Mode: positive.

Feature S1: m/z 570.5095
[55.0551,140] [C4H7+]
[56.0504,61] [C3H6N+]
[57.0708,70] [C4H9+]
[60.0453,999] [C2H6NO+]
[67.0551,208] [C5H7+]
[69.0707,181] [C5H9+]
[71.0863,44] [C5H11+]
[72.0452,56] [C3H6NO+]
[74.0608,42] [C3H8NO+]
[79.0549,152] [C6H7+]
[81.0343,45] [C5H5O+]
[81.0706,220] [C6H9+]
[83.0862,102] [C6H11+]
[86.0607,46] [C4H8NO+]
[90.0556,47] [C3H8NO2+]
[91.0548,133] [C7H7+]
[93.0704,129] [C7H9+]
[94.0658,73] [C6H8N+]
[95.0861,195] [C7H11+]
[97.1018,75] [C7H13+]
[105.0704,77] [C8H9+]
[107.0860,79] [C8H11+]
[109.1016,77] [C8H13+]
[119.0857,88] [C9H11+]
[121.1014,65] [C9H13+]
[133.1012,73] [C10H13+]
[245.2271,62] [C18H29+]
[262.2531,437] [C18H32N+]
[263.2369,91] [C18H31O+]
[272.2586,106] [C16H34NO2+]
[280.2636,385] [C18H34NO+]
[298.2740,161] [C18H36NO2+]
[516.4773,43] [C34H62NO2+ (3 H2O lost)]
[534.4881,175] [C34H64NO3+ (2 H2O lost)]
[552.4990,917] [C34H66NO4+ (H2O lost)]
[570.5096,75] [C34H68NO5+ (precursor)]
Assignment: Ion C34H68NO5+, likely [M+H]+ of C34H67NO5; structure open. Estimated probability 0.98. CE 27.5.

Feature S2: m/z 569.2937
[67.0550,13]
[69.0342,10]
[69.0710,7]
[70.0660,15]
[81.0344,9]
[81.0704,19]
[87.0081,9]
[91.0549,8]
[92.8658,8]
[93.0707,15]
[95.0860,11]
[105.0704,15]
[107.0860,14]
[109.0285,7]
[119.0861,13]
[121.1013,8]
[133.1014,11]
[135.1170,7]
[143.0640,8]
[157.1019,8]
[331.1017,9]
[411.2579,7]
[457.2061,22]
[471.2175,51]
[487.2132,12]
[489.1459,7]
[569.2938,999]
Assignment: Low-mass fragments fit 157.1019 C12H13+, 135.1170 C10H15+, 133.1014 C10H13+, 121.1013 C9H13+, 119.0861 C9H11+, 109.0285 C6H5O2+, 107.0860 C8H11+, 105.0704 C8H9+, 95.0860 C7H11+, 91.0549 C7H7+, 87.0081 C3H3O3+, 81.0704 C6H9+. CE 27.5.

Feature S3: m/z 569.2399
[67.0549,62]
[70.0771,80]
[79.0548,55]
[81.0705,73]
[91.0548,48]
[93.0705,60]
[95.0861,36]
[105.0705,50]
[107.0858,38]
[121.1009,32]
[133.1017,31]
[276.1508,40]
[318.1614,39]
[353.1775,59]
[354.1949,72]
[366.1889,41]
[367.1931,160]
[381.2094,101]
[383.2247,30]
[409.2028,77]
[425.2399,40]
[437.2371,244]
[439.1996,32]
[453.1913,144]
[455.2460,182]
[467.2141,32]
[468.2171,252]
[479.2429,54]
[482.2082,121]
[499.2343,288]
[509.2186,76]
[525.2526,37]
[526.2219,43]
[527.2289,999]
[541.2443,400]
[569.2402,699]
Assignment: Formula candidates: C32H33N4O6+ (96% of fragment height). Losses from the precursor: C2H2O to 527.2289. Low-mass fragments fit 93.0705 C7H9+, 81.0705 C6H9+, 79.0548 C6H7+, 67.0549 C5H7+. CE 27.5.

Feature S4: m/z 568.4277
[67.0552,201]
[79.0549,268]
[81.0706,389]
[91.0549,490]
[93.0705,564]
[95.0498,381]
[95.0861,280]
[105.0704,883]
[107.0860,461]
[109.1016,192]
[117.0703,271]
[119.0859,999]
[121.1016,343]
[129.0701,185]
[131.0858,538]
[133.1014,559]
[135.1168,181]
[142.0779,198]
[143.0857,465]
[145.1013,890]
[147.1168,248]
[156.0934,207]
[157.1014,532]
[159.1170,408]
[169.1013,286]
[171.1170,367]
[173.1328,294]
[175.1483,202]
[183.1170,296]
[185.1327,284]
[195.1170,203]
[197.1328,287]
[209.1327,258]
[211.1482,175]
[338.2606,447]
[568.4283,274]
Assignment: Formula candidates: C36H59NO2P+ (95% of fragment height). Low-mass fragments fit 173.1328 C13H17+, 171.1170 C13H15+, 169.1013 C13H13+, 159.1170 C12H15+, 157.1014 C12H13+, 147.1168 C11H15+, 145.1013 C11H13+, 143.0857 C11H11+, 135.1168 C10H15+, 133.1014 C10H13+, 131.0858 C10H11+, 129.0701 C10H9+, 121.1016 C9H13+, 119.0859 C9H11+, 117.0703 C9H9+, 109.1016 C8H13+, 107.0860 C8H11+, 105.0704 C8H9+, 95.0861 C7H11+, 95.0498 C6H7O+, 93.0705 C7H9+, 91.0549 C7H7+. CE 27.5.

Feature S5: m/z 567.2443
[55.0551,86] [C4H7+]
[67.0551,23]
[69.0708,67] [C5H9+]
[79.0550,24]
[81.0343,62] [C5H5O+]
[81.0705,28]
[83.0861,61] [C6H11+]
[91.0548,74] [C7H7+]
[93.0704,26]
[95.0862,32]
[97.0290,48] [C5H5O2+]
[100.0764,24]
[100.1126,278]
[101.1158,26]
[105.0703,114] [C8H9+]
[107.0860,42] [C8H11+]
[109.0289,103] [C6H5O2+]
[111.0444,46] [C6H7O2+]
[119.0859,589] [C9H11+]
[121.1013,28]
[127.0392,29]
[131.0858,35]
[133.1014,621] [C10H13+]
[134.1097,49]
[145.1012,67] [C11H13+]
[147.1169,208] [C11H15+]
[160.1247,28]
[173.1329,96] [C13H17+]
[175.1483,999] [C13H19+]
[182.1541,101]
[209.1649,56]
[210.1494,107]
[211.1529,26]
[283.1695,43] [C19H23O2+]
[503.3994,37]
[557.9242,45]
Assignment: Tentative composition C28H39O12+. Estimated probability 0.80. CE 27.5.

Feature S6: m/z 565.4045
[67.0551,137] [C5H7+]
[69.0707,100] [C5H9+]
[79.0550,134] [C6H7+]
[81.0705,190] [C6H9+]
[91.0548,169] [C7H7+]
[93.0705,300] [C7H9+]
[95.0862,163] [C7H11+]
[105.0704,415] [C8H9+]
[107.0860,213] [C8H11+]
[109.1016,161] [C8H13+]
[119.0859,471] [C9H11+]
[121.1015,331] [C9H13+]
[131.0860,192] [C10H11+]
[133.1014,280] [C10H13+]
[135.1169,115] [C10H15+]
[142.0777,125] [C11H10+•]
[143.0857,223] [C11H11+]
[145.1013,305] [C11H13+]
[147.1170,117] [C11H15+]
[156.0934,110] [C12H12+•]
[157.1014,330] [C12H13+]
[159.1171,183] [C12H15+]
[167.1069,141] [C10H15O2+]
[169.1014,169] [C13H13+]
[171.1170,203] [C13H15+]
[173.1328,169] [C13H17+]
[183.1172,165] [C14H15+]
[185.1330,128] [C14H17+]
[195.1174,145] [C15H15+]
[197.1329,145] [C15H17+]
[207.1174,127] [C16H15+]
[209.1328,180] [C16H17+]
[221.1329,122] [C17H17+]
[221.1545,172] [C14H21O2+]
[547.3947,174] [C40H51O+ (H2O lost)]
[565.4046,999] [C40H53O2+ (precursor)]
Assignment: Tentatively CC(C#CC1=C(C)CC(O)CC1(C)C)=CC=CC(C)=CC=CC=C(C)C=CC=C(C)C#CC1C(C)=CC(O)CC1(C)C or a related isomer (C40H52O2, [M+H]+). Estimated probability 0.51. CE 27.5.
Chance of each structure: violaxanthin, CC(C=CC=C(C)C=CC12OC1(C)CC(O)CC2(C)C)=CC=CC=C(C)C=CC=C(C)C=CC12OC1(C)CC(O)CC2(C)C as [M+H-2H2O]+, p=5%; CC(C#CC1=C(C)CC(O)CC1(C)C)=CC=CC(C)=CC=CC=C(C)C=CC=C(C)C#CC1C(C)=CC(O)CC1(C)C as [M+H]+, p=5%; not listed, p=90%

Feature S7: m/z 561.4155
[53.0395,79] [C4H5+]
[55.0551,199] [C4H7+]
[67.0551,820] [C5H7+]
[69.0707,153] [C5H9+]
[71.0499,512] [C4H7O+]
[79.0549,654] [C6H7+]
[81.0706,999] [C6H9+]
[83.0498,130] [C5H7O+]
[83.0861,122] [C6H11+]
[85.0655,53] [C5H9O+]
[91.0548,626] [C7H7+]
[93.0705,707] [C7H9+]
[95.0495,71] [C6H7O+]
[95.0861,388] [C7H11+]
[97.0653,116] [C6H9O+]
[105.0703,297] [C8H9+]
[107.0860,356] [C8H11+]
[109.1016,182] [C8H13+]
[117.0701,98] [C9H9+]
[119.0859,158] [C9H11+]
[121.1015,251] [C9H13+]
[123.1171,187] [C9H15+]
[131.0858,157] [C10H11+]
[133.1014,343] [C10H13+]
[135.1169,171] [C10H15+]
[145.1014,56] [C11H13+]
[147.1170,53] [C11H15+]
[149.1328,108] [C11H17+]
[151.1116,116] [C10H15O+]
[159.1171,130] [C12H15+]
[173.1335,48] [C13H17+]
[183.1381,183] [C11H19O2+]
[195.1383,62] [C12H19O2+]
[517.3892,244] [C32H53O5+ (C2H4O lost)]
[529.3880,86]
[561.4144,786] [C34H57O6+ (precursor)]
Assignment: Tentative composition C34H57O6+. Estimated probability 0.59. CE 27.5.

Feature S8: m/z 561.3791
[55.0188,124] [C3H3O+]
[55.0551,271] [C4H7+]
[67.0551,999] [C5H7+]
[69.0707,232] [C5H9+]
[79.0550,790] [C6H7+]
[81.0706,904] [C6H9+]
[83.0499,273] [C5H7O+]
[91.0549,502] [C7H7+]
[93.0705,938] [C7H9+]
[95.0498,145] [C6H7O+]
[95.0861,699] [C7H11+]
[97.0654,127] [C6H9O+]
[105.0704,328] [C8H9+]
[107.0495,184] [C7H7O+]
[107.0860,501] [C8H11+]
[109.1016,301] [C8H13+]
[111.0445,428] [C6H7O2+]
[111.0808,150] [C7H11O+]
[117.0704,207] [C9H9+]
[119.0859,292] [C9H11+]
[121.1015,520] [C9H13+]
[131.0858,262] [C10H11+]
[133.1013,172] [C10H13+]
[135.1170,377] [C10H15+]
[145.1013,338] [C11H13+]
[153.1273,200] [C10H17O+]
[163.1120,399] [C11H15O+]
[173.0963,121] [C12H13O+]
[181.1224,314] [C11H17O2+]
[191.1069,319] [C12H15O2+]
[209.1175,131] [C12H17O3+]
[227.1276,262] [C12H19O4+]
[261.2216,204] [C18H29O+]
[283.1539,430] [C15H23O5+]
[543.3674,148] [C33H51O6+ (H2O lost)]
[561.3775,634] [C33H53O7+ (precursor)]
Assignment: Ion C33H53O7+, likely [M+H]+ of C33H52O7; structure open. Estimated probability 0.74. CE 27.5.

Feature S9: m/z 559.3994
[53.0394,120] [C4H5+]
[55.0551,273] [C4H7+]
[57.0345,144] [C3H5O+]
[67.0551,914] [C5H7+]
[69.0707,190] [C5H9+]
[79.0550,933] [C6H7+]
[81.0706,943] [C6H9+]
[83.0499,171] [C5H7O+]
[83.0860,102] [C6H11+]
[91.0548,610] [C7H7+]
[93.0705,999] [C7H9+]
[95.0496,155] [C6H7O+]
[95.0861,566] [C7H11+]
[105.0703,506] [C8H9+]
[107.0860,367] [C8H11+]
[109.1017,207] [C8H13+]
[117.0701,203] [C9H9+]
[119.0859,305] [C9H11+]
[121.1014,205] [C9H13+]
[129.0703,180] [C10H9+]
[131.0859,182] [C10H11+]
[133.1015,182] [C10H13+]
[135.1168,145] [C10H15+]
[143.0858,142] [C11H11+]
[145.1012,195] [C11H13+]
[147.1170,351] [C11H15+]
[159.1170,144] [C12H15+]
[161.1329,157] [C12H17+]
[171.1168,276] [C13H15+]
[189.1276,111] [C13H17O+]
[207.1389,208] [C13H19O2+]
[261.2219,127] [C18H29O+]
[281.1750,580] [C16H25O4+]
[335.2578,286] [C21H35O3+]
[541.3901,634] [C34H53O5+ (H2O lost)]
[559.3967,162] [C34H55O6+ (precursor)]
Assignment: Tentative composition C34H55O6+. Estimated probability 0.81. CE 27.5.

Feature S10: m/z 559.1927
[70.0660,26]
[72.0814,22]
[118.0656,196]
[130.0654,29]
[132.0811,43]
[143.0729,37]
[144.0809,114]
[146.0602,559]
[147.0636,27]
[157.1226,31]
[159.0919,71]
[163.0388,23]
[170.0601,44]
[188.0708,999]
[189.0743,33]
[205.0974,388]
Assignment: Formula candidates: C27H31N2O11+ (87% of fragment height). Low-mass fragments fit 159.0919 C10H11N2+, 144.0809 C10H10N+, 118.0656 C8H8N+. CE 27.5.

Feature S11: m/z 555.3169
[55.0552,499] [C4H7+]
[67.0551,363] [C5H7+]
[69.0343,287] [C4H5O+]
[69.0707,291] [C5H9+]
[79.0549,220] [C6H7+]
[81.0343,222] [C5H5O+]
[81.0706,999] [C6H9+]
[83.0498,465] [C5H7O+]
[83.0863,173] [C6H11+]
[85.0291,281] [C4H5O2+]
[91.0549,185] [C7H7+]
[93.0705,461] [C7H9+]
[95.0498,146] [C6H7O+]
[95.0862,726] [C7H11+]
[97.0290,157] [C5H5O2+]
[97.0654,168] [C6H9O+]
[97.1018,140] [C7H13+]
[105.0704,338] [C8H9+]
[107.0860,458] [C8H11+]
[109.0289,146] [C6H5O2+]
[109.1016,440] [C8H13+]
[111.0810,190] [C7H11O+]
[114.0918,147]
[119.0859,328] [C9H11+]
[121.1015,337] [C9H13+]
[123.1173,293] [C9H15+]
[125.0964,207] [C8H13O+]
[127.0394,245] [C6H7O3+]
[133.1015,226] [C10H13+]
[135.1169,468] [C10H15+]
[137.1328,138] [C10H17+]
[145.1017,143] [C11H13+]
[147.1168,283] [C11H15+]
[149.1326,143] [C11H17+]
[159.1172,189] [C12H15+]
[191.1796,339] [C14H23+]
Assignment: Ion C29H47O10+, likely [M+H]+ of C29H46O10; structure open. Class: Prenol lipids. Estimated probability 0.75. CE 27.5.

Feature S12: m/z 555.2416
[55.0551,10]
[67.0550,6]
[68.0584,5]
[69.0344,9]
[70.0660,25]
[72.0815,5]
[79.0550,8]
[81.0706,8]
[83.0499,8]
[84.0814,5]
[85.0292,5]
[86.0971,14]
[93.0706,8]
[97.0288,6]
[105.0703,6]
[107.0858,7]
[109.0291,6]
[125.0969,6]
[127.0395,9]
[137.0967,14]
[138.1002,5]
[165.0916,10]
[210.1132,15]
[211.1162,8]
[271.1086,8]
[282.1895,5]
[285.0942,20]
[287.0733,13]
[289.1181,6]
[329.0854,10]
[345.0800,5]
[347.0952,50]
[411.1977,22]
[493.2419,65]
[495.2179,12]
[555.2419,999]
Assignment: Low-mass fragments fit 165.0916 C10H13O2+, 137.0967 C9H13O+, 127.0395 C6H7O3+, 109.0291 C6H5O2+, 107.0858 C8H11+, 105.0703 C8H9+, 97.0288 C5H5O2+, 93.0706 C7H9+, 84.0814 C5H10N+. CE 27.5.

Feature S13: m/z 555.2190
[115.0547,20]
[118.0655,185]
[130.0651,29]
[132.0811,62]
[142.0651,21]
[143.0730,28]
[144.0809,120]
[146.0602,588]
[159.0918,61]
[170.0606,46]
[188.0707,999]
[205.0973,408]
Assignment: Formula candidates: C25H35N2O12+ (93% of fragment height). Assuming C25H35N2O12+: fragments: 205.0973 C11H13N2O2+, 188.0707 C11H10NO2+, 170.0606 C11H8NO+, 159.0918 C10H11N2+, 146.0602 C9H8NO+, 144.0809 C10H10N+, 132.0811 C9H10N+, 118.0655 C8H8N+. CE 27.5.

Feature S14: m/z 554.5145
[55.0551,115] [C4H7+]
[56.0504,41] [C3H6N+]
[57.0708,50] [C4H9+]
[60.0453,264] [C2H6NO+]
[67.0551,197] [C5H7+]
[69.0707,137] [C5H9+]
[70.0659,29]
[71.0864,28]
[79.0549,175] [C6H7+]
[81.0706,183] [C6H9+]
[83.0862,96] [C6H11+]
[91.0549,32]
[93.0705,149] [C7H9+]
[95.0861,149] [C7H11+]
[96.0813,32]
[97.1017,56] [C7H13+]
[107.0860,81] [C8H11+]
[109.1016,66] [C8H13+]
[121.1015,126] [C9H13+]
[135.1170,71] [C10H15+]
[247.2420,36]
[264.2686,127] [C18H34N+]
[272.2585,108] [C16H34NO2+]
[282.2793,173] [C18H36NO+]
[518.4939,53] [C34H64NO2+ (2 H2O lost)]
[536.5041,999] [C34H66NO3+ (H2O lost)]
[537.5069,27]
[554.5148,39] [C34H68NO4+ (precursor)]
Assignment: Likely the lipid Cer 34:1;O3 (C34H67NO4, [M+H]+). Estimated probability 0.82. CE 27.5.

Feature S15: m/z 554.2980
[55.0551,58] [C4H7+]
[70.0659,81] [C4H8N+]
[72.0816,250] [C4H10N+]
[82.0657,31]
[84.0815,999] [C5H10N+]
[86.0969,34]
[91.0549,111] [C7H7+]
[101.1076,29]
[111.0920,35]
[118.0655,308] [C8H8N+]
[119.0738,26]
[120.0811,97] [C8H10N+]
[127.0869,26]
[129.1024,382] [C6H13N2O+]
[136.0759,89] [C8H10NO+]
[146.0602,357] [C9H8NO+]
[147.1129,33]
[155.0816,71] [C7H11N2O2+]
[174.1283,34]
[187.0394,73] [C11H7O3+]
[188.0424,48]
[200.1074,43] [C13H14NO+]
[217.1338,25]
[229.1329,25]
[245.1295,92] [C14H17N2O2+]
[247.1451,26]
[273.1235,38]
[274.1549,69] [C15H20N3O2+]
[290.1498,71] [C15H20N3O3+]
[293.1498,31]
[310.1764,154] [C15H24N3O4+]
[336.1551,57] [C16H22N3O5+]
[392.0847,43]
[455.2291,251] [C24H31N4O5+ (C5H9NO lost)]
[483.2242,183] [C25H31N4O6+ (C4H9N lost)]
[554.2975,581] [C29H40N5O6+ (precursor)]
Assignment: Tentative composition C29H40N5O6+. Estimated probability 0.69. CE 27.5.

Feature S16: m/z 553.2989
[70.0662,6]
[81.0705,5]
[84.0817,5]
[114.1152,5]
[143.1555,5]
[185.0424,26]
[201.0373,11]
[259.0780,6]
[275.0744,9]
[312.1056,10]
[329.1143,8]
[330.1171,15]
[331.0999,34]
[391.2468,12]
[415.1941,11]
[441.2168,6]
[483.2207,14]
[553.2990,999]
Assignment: Losses from the precursor: C6H10O5 to 391.2468. Low-mass fragments fit 81.0705 C6H9+. CE 27.5.

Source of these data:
Species named by the depositors: Ficus carica
Mass spectrometer: Q Exactive
Dataset: Reference metabolome of Ficus carica, several tissues, redundant spectra removed
